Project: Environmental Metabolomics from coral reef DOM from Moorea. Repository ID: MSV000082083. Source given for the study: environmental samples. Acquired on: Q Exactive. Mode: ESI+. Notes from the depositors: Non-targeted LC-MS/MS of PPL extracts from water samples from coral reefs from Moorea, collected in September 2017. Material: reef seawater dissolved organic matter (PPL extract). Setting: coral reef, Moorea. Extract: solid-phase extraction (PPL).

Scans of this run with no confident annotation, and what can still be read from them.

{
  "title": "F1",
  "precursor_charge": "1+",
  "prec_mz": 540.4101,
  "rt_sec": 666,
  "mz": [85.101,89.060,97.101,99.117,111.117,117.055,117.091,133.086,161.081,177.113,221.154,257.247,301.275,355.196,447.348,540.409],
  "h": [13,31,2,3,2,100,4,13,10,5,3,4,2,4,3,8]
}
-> Likely CCCCCCCCCCCCOCCOCCOCCOCCOCCOCCOCC(=O)OC or a close isomer (C27H54O9, [M+NH4]+). Likely class: Carboxylic acids and derivatives. Estimated probability 0.73.
Fragment ions: 85.101 C6H13+; 89.060 C4H9O2+; 117.055 C5H9O3+; 133.086 C6H13O3+; 161.081 C7H13O4+; 177.113 C8H17O4+; 540.409 C27H58NO9+ precursor
Candidates for C27H54O9 [M+NH4]+, with the chance of each: CCCCCCCCCCCCOCCOCCOCCOCCOCCOCCOCC(=O)OC (0.73); none of these (0.27)

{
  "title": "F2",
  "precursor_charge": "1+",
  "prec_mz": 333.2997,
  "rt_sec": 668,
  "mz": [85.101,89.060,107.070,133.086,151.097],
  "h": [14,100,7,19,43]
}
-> [M+H]+ of C19H40O4; a weak lead is 2-[2-(2-tridecoxyethoxy)ethoxy]ethanol, CCCCCCCCCCCCCOCCOCCOCCO or something close to it. Likely class: Organooxygen compounds. Estimated probability 0.62.
Fragment ions: 85.101 C6H13+; 107.070 C4H11O3+; 151.097 C6H15O4+
Candidates for C19H40O4 [M+H]+, with the chance of each: 2-[2-(2-tridecoxyethoxy)ethoxy]ethanol, CCCCCCCCCCCCCOCCOCCOCCO (0.62); 2-[2-[2-(11-methyldodecoxy)ethoxy]ethoxy]ethanol, CC(C)CCCCCCCCCCOCCOCCOCCO (0.04); none of these (0.34)

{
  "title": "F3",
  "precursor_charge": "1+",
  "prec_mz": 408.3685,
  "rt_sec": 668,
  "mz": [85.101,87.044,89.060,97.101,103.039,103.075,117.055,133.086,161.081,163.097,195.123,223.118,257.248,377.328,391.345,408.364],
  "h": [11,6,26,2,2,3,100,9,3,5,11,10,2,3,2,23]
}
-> Ion C22H50NO5+, likely [M+NH4]+ of C22H46O5; structure open. Likely class: Organooxygen compounds. This scan alone may not settle the call. Estimated probability 0.79.
Fragment ions: 85.101 C6H13+; 87.044 C4H7O2+; 117.055 C5H9O3+; 163.097 C7H15O4+; 195.123 C8H19O5+; 408.364 C22H50NO5+ precursor
Candidates for C22H46O5 [M+NH4]+, with the chance of each: 2-[2-[2-(2-tetradecoxyethoxy)ethoxy]ethoxy]ethanol, CCCCCCCCCCCCCCOCCOCCOCCOCCO (0.24); none of these (0.76)

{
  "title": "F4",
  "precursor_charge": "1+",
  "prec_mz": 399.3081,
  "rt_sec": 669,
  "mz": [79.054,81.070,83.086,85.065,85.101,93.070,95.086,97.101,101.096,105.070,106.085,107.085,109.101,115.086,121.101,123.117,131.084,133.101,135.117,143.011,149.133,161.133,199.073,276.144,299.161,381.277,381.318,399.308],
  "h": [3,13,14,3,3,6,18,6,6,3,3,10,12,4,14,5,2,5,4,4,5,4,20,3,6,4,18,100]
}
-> Ion C21H44NaO5+, likely [M+Na]+ of C21H44O5; structure open. Likely class: Organooxygen compounds. Another ion of the same compound would help confirm this. Estimated probability 0.90.
Fragment ions: 79.054 C6H7+; 81.070 C6H9+; 83.086 C6H11+; 85.065 C5H9O+; 85.101 C6H13+; 93.070 C7H9+; 95.086 C7H11+; 97.101 C7H13+; 101.096 C6H13O+; 105.070 C8H9+; 107.085 C8H11+; 109.101 C8H13+; 121.101 C9H13+; 123.117 C9H15+; 133.101 C10H13+; 135.117 C10H15+; 149.133 C11H17+; 161.133 C12H17+; 399.308 C21H44NaO5+ precursor

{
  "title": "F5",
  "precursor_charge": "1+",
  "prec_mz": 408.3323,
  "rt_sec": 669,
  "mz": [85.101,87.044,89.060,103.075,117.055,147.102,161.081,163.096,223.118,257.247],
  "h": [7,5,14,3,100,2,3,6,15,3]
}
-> Likely methyl 2-[2-[2-(2-dodecoxyethoxy)ethoxy]ethoxy]acetate, CCCCCCCCCCCCOCCOCCOCCOCC(=O)OC or a close isomer (C21H42O6, [M+NH4]+). Likely class: Carboxylic acids and derivatives. Estimated probability 0.73.
Fragment ions: 85.101 C6H13+; 87.044 C4H7O2+; 117.055 C5H9O3+; 163.096 C7H15O4+; 223.118 C9H19O6+
Candidates for C21H42O6 [M+NH4]+, with the chance of each: methyl 2-[2-[2-(2-dodecoxyethoxy)ethoxy]ethoxy]acetate, CCCCCCCCCCCCOCCOCCOCCOCC(=O)OC (0.73); none of these (0.27)

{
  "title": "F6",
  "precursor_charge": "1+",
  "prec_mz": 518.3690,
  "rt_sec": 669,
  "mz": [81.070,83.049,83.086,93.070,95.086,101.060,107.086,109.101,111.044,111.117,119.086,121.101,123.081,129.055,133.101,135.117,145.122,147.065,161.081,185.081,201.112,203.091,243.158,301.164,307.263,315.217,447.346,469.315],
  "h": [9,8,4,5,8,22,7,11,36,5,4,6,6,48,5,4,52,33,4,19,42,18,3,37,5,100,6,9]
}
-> Ion formula probably C27H52NO8+.
Fragment ions: 81.070 C6H9+; 83.049 C5H7O+; 83.086 C6H11+; 93.070 C7H9+; 95.086 C7H11+; 101.060 C5H9O2+; 107.086 C8H11+; 109.101 C8H13+; 111.044 C6H7O2+; 111.117 C8H15+; 121.101 C9H13+; 123.081 C8H11O+; 129.055 C6H9O3+; 133.101 C10H13+; 145.122 C8H17O2+; 147.065 C6H11O4+; 161.081 C7H13O4+; 185.081 C9H13O4+; 201.112 C10H17O4+; 203.091 C9H15O5+; 301.164 C15H25O6+; 307.263 C20H35O2+; 315.217 C17H31O5+; 469.315 C26H45O7+ (loss of CH7NO)

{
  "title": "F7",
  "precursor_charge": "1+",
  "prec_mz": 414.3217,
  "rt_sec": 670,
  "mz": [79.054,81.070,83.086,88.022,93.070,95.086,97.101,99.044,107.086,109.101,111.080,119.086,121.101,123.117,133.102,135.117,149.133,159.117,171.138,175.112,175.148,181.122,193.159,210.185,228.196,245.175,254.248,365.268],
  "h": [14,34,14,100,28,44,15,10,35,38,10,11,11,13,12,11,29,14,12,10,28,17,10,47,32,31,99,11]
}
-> Ion formula probably C23H44NO5+. Estimated probability 0.69.
Fragment ions: 79.054 C6H7+; 81.070 C6H9+; 83.086 C6H11+; 93.070 C7H9+; 95.086 C7H11+; 97.101 C7H13+; 99.044 C5H7O2+; 107.086 C8H11+; 109.101 C8H13+; 111.080 C7H11O+; 119.086 C9H11+; 121.101 C9H13+; 123.117 C9H15+; 133.102 C10H13+; 135.117 C10H15+; 149.133 C11H17+; 159.117 C12H15+; 171.138 C10H19O2+; 175.112 C12H15O+; 175.148 C13H19+; 181.122 C11H17O2+; 193.159 C13H21O+; 210.185 C13H24NO+; 228.196 C13H26NO2+; 245.175 C13H25O4+; 254.248 C16H32NO+; 365.268 C22H37O4+ (loss of CH7NO)

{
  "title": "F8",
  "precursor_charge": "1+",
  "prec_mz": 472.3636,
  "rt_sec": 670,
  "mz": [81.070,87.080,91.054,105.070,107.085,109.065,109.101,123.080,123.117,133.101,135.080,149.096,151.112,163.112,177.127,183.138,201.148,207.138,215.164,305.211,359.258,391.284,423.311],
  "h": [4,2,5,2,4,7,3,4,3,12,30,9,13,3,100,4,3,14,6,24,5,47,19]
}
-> Ion formula probably C26H50NO6+. Estimated probability 0.75.
Fragment ions: 81.070 C6H9+; 91.054 C7H7+; 109.065 C7H9O+; 123.080 C8H11O+; 133.101 C10H13+; 135.080 C9H11O+; 149.096 C10H13O+; 151.112 C10H15O+; 177.127 C12H17O+; 207.138 C13H19O2+; 215.164 C12H23O3+; 359.258 C23H35O3+; 391.284 C24H39O4+ (loss of C2H11NO2); 423.311 C25H43O5+ (loss of CH7NO)

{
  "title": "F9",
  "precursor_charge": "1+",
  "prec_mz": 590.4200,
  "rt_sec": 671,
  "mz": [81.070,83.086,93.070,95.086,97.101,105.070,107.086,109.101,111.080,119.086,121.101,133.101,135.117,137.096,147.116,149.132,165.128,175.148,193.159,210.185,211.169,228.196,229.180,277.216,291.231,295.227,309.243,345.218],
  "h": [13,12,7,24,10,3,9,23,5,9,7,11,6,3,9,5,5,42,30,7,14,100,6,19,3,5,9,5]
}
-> Formula candidates: C38H56NO4+, score 0.74; C31H61NO7P+, score 0.16. Under C38H56NO4+: fragments: 309.243 C19H33O3+, 295.227 C18H31O3+, 277.216 C18H29O2+, 229.180 C13H25O3+, 228.196 C13H26NO2+, 211.169 C13H23O2+, 210.185 C13H24NO+, 193.159 C13H21O+, 175.148 C13H19+, 165.128 C11H17O+, 149.132 C11H17+, 147.116 C11H15+, 135.117 C10H15+, 133.101 C10H13+, 121.101 C9H13+, 119.086 C9H11+, 111.080 C7H11O+, 109.101 C8H13+, 107.086 C8H11+, 97.101 C7H13+, 95.086 C7H11+, 93.070 C7H9+, 83.086 C6H11+, 81.070 C6H9+.

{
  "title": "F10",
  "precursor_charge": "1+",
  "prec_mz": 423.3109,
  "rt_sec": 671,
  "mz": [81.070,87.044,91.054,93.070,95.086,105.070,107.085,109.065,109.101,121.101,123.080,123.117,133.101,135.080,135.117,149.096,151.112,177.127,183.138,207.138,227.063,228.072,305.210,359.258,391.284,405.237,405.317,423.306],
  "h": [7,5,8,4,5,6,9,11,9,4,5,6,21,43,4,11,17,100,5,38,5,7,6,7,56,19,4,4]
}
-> Ion C25H43O5+, likely [M+H]+ of C25H42O5; structure open. Estimated probability 0.87.
Fragment ions: 81.070 C6H9+; 87.044 C4H7O2+; 91.054 C7H7+; 95.086 C7H11+; 105.070 C8H9+; 107.085 C8H11+; 109.065 C7H9O+; 109.101 C8H13+; 123.080 C8H11O+; 123.117 C9H15+; 133.101 C10H13+; 135.080 C9H11O+; 149.096 C10H13O+; 151.112 C10H15O+; 177.127 C12H17O+; 183.138 C11H19O2+; 207.138 C13H19O2+; 305.210 C19H29O3+; 359.258 C23H35O3+ (loss of C2H8O2); 391.284 C24H39O4+ (loss of CH4O); 423.306 C25H43O5+ precursor

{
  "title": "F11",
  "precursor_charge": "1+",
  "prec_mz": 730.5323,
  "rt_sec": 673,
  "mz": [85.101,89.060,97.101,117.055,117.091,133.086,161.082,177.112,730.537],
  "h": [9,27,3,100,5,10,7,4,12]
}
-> [M+NH4]+ of C36H72O13; a weak lead is CCCCCCCCCCCCCOCCOCCOCCOCCOCCOCCOCCOCCOCCOCCOCC(=O)OC or something close to it. Likely class: Carboxylic acids and derivatives. Estimated probability 0.57.
Fragment ions: 85.101 C6H13+; 89.060 C4H9O2+; 117.055 C5H9O3+; 117.091 C6H13O2+; 133.086 C6H13O3+; 161.082 C7H13O4+; 730.537 C36H76NO13+ precursor
Candidates for C36H72O13 [M+NH4]+, with the chance of each: CCCCCCCCCCCCCOCCOCCOCCOCCOCCOCCOCCOCCOCCOCCOCC(=O)OC (0.57); none of these (0.43)

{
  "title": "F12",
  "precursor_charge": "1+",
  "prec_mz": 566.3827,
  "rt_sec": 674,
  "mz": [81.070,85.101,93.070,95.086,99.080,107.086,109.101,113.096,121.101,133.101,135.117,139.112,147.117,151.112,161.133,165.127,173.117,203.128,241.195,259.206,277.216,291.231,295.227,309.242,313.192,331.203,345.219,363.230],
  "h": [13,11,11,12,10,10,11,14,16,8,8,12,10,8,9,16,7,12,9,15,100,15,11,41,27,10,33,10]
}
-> Formula candidates: C28H57NO8P+, score 0.62. If right, neutral C28H56NO8P, [M+H]+. Under C28H57NO8P+: main product ions: 363.230 C18H36O5P+, 345.219 C18H34O4P+, 331.203 C17H32O4P+, 309.242 C19H33O3+, 295.227 C18H31O3+, 291.231 C19H31O2+, 277.216 C18H29O2+, 259.206 C18H27O+, 241.195 C18H25+, 203.128 C10H19O4+, 173.117 C9H17O3+, 165.127 C11H17O+, 161.133 C12H17+, 151.112 C10H15O+, 147.117 C11H15+, 139.112 C9H15O+, 135.117 C10H15+, 133.101 C10H13+, 121.101 C9H13+, 113.096 C7H13O+, 109.101 C8H13+, 107.086 C8H11+, 99.080 C6H11O+, 95.086 C7H11+, 93.070 C7H9+, 85.101 C6H13+, 81.070 C6H9+.

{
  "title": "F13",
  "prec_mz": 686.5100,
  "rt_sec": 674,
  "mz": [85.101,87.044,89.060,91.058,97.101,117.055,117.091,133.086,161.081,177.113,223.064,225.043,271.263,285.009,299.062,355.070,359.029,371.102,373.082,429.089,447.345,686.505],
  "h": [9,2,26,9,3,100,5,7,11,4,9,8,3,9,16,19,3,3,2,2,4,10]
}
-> Low-mass fragments fit 161.081 C7H13O4+, 133.086 C6H13O3+, 117.055 C5H9O3+, 89.060 C4H9O2+, 85.101 C6H13+.

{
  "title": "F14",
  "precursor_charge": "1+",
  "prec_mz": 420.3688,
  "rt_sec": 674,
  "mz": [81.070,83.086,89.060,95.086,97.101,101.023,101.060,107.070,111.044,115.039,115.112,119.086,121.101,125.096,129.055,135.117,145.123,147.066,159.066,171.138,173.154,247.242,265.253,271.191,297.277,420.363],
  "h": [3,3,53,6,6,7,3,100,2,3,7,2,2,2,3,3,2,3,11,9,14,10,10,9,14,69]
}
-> Formula candidates: C23H50NO5+, score 0.40. Low-mass fragments fit 173.154 C10H21O2+, 171.138 C10H19O2+, 115.112 C7H15O+, 107.070 C4H11O3+, 101.023 C4H5O3+, 97.101 C7H13+, 95.086 C7H11+, 89.060 C4H9O2+.

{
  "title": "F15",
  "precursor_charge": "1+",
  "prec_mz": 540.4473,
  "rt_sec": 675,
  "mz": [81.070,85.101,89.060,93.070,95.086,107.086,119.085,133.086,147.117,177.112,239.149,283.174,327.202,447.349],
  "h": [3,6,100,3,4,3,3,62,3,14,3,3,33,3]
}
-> [M+NH4]+ of C28H58O8; a weak lead is CCCCCCCCCCCCCCOCCOCCOCCOCCOCCOCCOCCO or something close to it. Likely class: Organooxygen compounds. Estimated probability 0.59.
Fragment ions: 85.101 C6H13+; 327.202 C14H31O8+
Candidates for C28H58O8 [M+NH4]+, with the chance of each: CCCCCCCCCCCCCCOCCOCCOCCOCCOCCOCCOCCO (0.59); none of these (0.41)

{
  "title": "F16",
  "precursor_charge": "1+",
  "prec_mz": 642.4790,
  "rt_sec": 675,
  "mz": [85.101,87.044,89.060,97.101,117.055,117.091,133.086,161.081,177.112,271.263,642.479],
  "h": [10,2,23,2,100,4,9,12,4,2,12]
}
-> [M+NH4]+ of C32H64O11; a weak lead is CCCCCCCCCCCCCOCCOCCOCCOCCOCCOCCOCCOCCOCC(=O)OC or something close to it. Likely class: Carboxylic acids and derivatives. Estimated probability 0.57.
Fragment ions: 85.101 C6H13+; 89.060 C4H9O2+; 117.055 C5H9O3+; 117.091 C6H13O2+; 133.086 C6H13O3+; 161.081 C7H13O4+; 642.479 C32H68NO11+ precursor
Candidates for C32H64O11 [M+NH4]+, with the chance of each: CCCCCCCCCCCCCOCCOCCOCCOCCOCCOCCOCCOCCOCC(=O)OC (0.57); none of these (0.43)

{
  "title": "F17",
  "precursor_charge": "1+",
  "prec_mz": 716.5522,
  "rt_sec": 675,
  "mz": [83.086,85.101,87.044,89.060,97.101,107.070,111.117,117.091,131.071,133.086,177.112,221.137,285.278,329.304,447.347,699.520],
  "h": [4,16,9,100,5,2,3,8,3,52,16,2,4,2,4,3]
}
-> [M+NH4]+ of C36H74O12; a weak lead is CCCCCCCCCCCCCCOCCOCCOCCOCCOCCOCCOCCOCCOCCOCCOCCO or something close to it. Likely class: Organooxygen compounds. Estimated probability 0.69.
Fragment ions: 83.086 C6H11+; 85.101 C6H13+; 87.044 C4H7O2+; 89.060 C4H9O2+; 97.101 C7H13+; 117.091 C6H13O2+; 133.086 C6H13O3+; 177.112 C8H17O4+; 285.278 C18H37O2+
Candidates for C36H74O12 [M+NH4]+, with the chance of each: CCCCCCCCCCCCCCOCCOCCOCCOCCOCCOCCOCCOCCOCCOCCOCCO (0.69); none of these (0.31)

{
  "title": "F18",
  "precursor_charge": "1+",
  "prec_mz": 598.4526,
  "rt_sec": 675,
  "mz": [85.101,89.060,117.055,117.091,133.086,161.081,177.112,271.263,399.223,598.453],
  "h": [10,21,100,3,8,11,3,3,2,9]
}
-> [M+NH4]+ of C30H60O10; a weak lead is CCCCCCCCCCCCCOCCOCCOCCOCCOCCOCCOCCOCC(=O)OC or something close to it. Likely class: Carboxylic acids and derivatives. Estimated probability 0.62.
Fragment ions: 85.101 C6H13+; 89.060 C4H9O2+; 117.055 C5H9O3+; 133.086 C6H13O3+; 161.081 C7H13O4+; 598.453 C30H64NO10+ precursor
Candidates for C30H60O10 [M+NH4]+, with the chance of each: CCCCCCCCCCCCCOCCOCCOCCOCCOCCOCCOCCOCC(=O)OC (0.62); none of these (0.38)

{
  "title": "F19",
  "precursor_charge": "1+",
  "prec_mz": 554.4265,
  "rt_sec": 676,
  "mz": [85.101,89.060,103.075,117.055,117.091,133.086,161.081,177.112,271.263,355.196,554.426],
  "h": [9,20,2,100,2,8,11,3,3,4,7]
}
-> [M+NH4]+ of C28H56O9; a weak lead is CCCCCCCCCCCCCOCCOCCOCCOCCOCCOCCOCC(=O)OC or something close to it. Likely class: Carboxylic acids and derivatives. Estimated probability 0.65.
Fragment ions: 85.101 C6H13+; 89.060 C4H9O2+; 117.055 C5H9O3+; 133.086 C6H13O3+; 161.081 C7H13O4+; 554.426 C28H60NO9+ precursor
Candidates for C28H56O9 [M+NH4]+, with the chance of each: CCCCCCCCCCCCCOCCOCCOCCOCCOCCOCCOCC(=O)OC (0.65); none of these (0.35)
